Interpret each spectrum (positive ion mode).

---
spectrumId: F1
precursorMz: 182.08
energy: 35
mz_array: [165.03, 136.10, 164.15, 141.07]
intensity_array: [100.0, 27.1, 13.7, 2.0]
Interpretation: Best ion formula, uncertain: C9H12NO3+. This scan alone may not settle the call. RT 10.8 min.

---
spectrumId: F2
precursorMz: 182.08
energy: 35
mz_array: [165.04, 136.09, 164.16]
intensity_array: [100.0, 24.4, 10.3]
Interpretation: The ion is C9H12NO3+. This scan alone may not settle the call. RT 10.7 min.

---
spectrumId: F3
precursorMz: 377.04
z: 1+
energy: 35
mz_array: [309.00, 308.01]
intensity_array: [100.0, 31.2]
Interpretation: Likely inorganic or metal-containing ion. This scan alone may not settle the call. Estimated probability 0.78. RT 10.8 min.

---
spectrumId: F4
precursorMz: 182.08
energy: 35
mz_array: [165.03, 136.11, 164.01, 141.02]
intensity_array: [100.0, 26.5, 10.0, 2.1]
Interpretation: The ion is C9H12NO3+. This scan alone may not settle the call. RT 10.8 min.

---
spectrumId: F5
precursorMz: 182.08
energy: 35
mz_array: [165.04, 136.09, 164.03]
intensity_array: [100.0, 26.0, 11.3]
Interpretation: The ion is C9H12NO3+. This scan alone may not settle the call. RT 10.8 min.

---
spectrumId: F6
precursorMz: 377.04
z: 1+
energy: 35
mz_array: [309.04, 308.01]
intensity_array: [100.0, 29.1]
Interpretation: Likely inorganic or metal-containing ion. This scan alone may not settle the call. Estimated probability 0.78. RT 10.8 min.

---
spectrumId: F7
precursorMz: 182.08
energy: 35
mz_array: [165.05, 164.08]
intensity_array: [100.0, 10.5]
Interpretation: Best ion formula, uncertain: C9H12NO3+. Estimated probability 0.85. RT 10.8 min.

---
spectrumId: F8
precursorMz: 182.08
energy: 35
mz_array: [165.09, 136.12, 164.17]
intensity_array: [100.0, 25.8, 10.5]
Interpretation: The ion is C9H12NO3+. This scan alone may not settle the call. RT 10.7 min.

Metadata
Listed for the study as a whole: Allium tuberosum, Allium fistulosum x Allium tuberosum, Allium fistulosum, blank sample
Mass spectrometer: LTQ-FT (Thermo Fisher Scientific)
Run details: cultivar: Nissatonegi; tissue: leaf; organism: Allium fistulosum
Project: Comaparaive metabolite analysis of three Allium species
